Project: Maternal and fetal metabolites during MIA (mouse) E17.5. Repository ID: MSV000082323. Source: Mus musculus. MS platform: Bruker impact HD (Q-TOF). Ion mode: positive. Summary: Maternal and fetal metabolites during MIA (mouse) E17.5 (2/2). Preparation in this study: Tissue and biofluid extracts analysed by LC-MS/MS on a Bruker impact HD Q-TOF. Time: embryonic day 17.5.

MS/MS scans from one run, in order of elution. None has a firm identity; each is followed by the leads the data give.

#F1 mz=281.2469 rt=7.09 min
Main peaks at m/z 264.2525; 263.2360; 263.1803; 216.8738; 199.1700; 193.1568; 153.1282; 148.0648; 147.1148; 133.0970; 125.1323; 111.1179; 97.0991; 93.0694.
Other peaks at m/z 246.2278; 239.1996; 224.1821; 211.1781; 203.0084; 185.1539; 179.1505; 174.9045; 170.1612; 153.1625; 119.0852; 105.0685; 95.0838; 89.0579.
Composition C18H33O2+; not identified further.

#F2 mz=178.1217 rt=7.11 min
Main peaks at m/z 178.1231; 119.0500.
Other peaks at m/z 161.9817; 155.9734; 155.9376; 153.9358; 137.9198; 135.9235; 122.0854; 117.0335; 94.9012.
Best ion formula, uncertain: C11H16NO+. A better scan would help confirm this.

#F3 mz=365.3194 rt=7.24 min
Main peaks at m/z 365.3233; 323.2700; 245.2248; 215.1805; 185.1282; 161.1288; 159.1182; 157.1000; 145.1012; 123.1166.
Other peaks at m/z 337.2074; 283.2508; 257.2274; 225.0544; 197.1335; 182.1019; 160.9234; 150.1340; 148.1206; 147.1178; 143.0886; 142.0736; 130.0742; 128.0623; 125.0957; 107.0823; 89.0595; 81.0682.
Fragments with one fitting formula: 157.1000 C12H13+, 145.1012 C11H13+, 125.0957 C8H13O+, 123.1166 C9H15+, 89.0595 C4H9O2+. Candidate ion formulas, none certain: C27H41+, score 0.26. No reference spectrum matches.

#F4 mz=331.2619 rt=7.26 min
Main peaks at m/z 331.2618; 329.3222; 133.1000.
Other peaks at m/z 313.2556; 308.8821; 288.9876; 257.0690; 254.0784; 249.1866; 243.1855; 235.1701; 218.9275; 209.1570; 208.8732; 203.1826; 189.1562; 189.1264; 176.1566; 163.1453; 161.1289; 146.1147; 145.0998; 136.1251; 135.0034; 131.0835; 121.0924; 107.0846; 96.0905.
Best ion formula, uncertain: C22H35O2+.

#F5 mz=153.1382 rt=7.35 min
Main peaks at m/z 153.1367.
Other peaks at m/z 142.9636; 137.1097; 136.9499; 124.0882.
Best ion formula, uncertain: C9H17N2+.

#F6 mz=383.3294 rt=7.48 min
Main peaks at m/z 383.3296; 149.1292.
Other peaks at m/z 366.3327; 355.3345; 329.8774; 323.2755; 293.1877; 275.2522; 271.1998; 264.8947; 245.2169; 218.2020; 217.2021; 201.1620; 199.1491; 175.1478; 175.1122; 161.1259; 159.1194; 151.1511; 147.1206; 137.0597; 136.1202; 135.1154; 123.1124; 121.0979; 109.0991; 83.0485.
Best ion formula, uncertain: C27H43O+. A better scan would help confirm this.

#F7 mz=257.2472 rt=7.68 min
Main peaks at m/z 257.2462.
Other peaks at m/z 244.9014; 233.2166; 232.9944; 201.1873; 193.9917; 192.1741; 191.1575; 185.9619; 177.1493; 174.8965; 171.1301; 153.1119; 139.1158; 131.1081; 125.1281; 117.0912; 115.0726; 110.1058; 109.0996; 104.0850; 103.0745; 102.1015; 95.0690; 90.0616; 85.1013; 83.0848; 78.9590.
Composition C16H33O2+; not identified further. Possibly formed in the source.

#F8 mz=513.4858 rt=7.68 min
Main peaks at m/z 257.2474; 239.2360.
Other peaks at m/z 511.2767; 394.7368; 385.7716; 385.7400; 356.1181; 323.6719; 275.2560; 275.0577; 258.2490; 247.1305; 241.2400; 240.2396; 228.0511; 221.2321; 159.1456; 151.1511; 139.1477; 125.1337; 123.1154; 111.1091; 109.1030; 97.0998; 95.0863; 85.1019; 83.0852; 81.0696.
Composition C32H65O4+; not identified further. A better scan would help confirm this.
Assigned peaks: 275.2560 = C16H35O3+; 257.2474 = C16H33O2+; 239.2360 = C16H31O+; 139.1477 = C10H19+; 83.0852 = C6H11+; 81.0696 = C6H9+

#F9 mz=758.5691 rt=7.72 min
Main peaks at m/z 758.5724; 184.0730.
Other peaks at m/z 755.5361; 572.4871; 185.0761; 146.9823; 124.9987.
Tentatively the lipid PC 34:2 (C42H80NO8P, [M+H]+).
Assigned peaks: 758.5724 = C42H81NO8P+ precursor; 184.0730 = C5H15NO4P+

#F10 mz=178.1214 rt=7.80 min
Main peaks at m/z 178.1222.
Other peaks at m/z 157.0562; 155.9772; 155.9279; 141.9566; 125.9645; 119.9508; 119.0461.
Composition C11H16NO+; not identified further. A better scan would help confirm this.

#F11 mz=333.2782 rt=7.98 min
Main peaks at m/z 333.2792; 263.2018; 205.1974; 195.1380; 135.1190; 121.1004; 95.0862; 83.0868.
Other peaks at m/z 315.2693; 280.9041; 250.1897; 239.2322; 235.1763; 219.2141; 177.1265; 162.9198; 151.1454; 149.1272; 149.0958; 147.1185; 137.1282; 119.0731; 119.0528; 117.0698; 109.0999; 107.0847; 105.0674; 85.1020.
Composition C22H37O2+; not identified further.

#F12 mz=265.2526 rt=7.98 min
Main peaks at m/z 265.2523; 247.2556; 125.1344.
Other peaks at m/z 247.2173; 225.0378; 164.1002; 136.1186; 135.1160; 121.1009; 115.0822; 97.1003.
Best ion formula, uncertain: C18H33O+.

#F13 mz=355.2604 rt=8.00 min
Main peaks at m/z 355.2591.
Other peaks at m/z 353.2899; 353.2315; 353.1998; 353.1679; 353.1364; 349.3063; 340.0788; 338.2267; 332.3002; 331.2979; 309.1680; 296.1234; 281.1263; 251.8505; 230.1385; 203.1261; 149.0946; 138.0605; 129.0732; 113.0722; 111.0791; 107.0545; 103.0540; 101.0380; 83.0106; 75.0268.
Composition C22H36NaO2+; not identified further. This ion alone may not settle the call.

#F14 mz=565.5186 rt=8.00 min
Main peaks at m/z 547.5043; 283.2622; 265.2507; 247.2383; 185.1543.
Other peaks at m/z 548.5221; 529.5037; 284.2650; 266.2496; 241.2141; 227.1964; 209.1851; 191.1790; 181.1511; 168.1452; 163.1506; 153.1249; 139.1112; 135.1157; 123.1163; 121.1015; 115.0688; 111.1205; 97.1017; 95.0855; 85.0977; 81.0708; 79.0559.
Composition C36H69O4+; not identified further. A better scan would help confirm this.
Assigned peaks: 547.5043 = C36H67O3+ (loss of H2O); 283.2622 = C18H35O2+; 265.2507 = C18H33O+; 191.1790 = C14H23+; 139.1112 = C9H15O+; 135.1157 = C10H15+; 123.1163 = C9H15+; 121.1015 = C9H13+; 97.1017 = C7H13+; 95.0855 = C7H11+

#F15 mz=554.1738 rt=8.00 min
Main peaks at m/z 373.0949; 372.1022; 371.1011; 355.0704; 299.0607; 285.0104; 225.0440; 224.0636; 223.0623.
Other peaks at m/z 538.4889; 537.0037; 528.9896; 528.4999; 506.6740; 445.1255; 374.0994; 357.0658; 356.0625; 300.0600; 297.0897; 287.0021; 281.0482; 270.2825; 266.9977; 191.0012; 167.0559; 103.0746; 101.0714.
Fragments with one fitting formula: 167.0559 C6H7N4O2+. No formula scored well. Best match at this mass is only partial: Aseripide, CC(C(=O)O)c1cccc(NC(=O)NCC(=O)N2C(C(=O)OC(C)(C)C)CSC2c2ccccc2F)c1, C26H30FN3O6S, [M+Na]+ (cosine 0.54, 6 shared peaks).
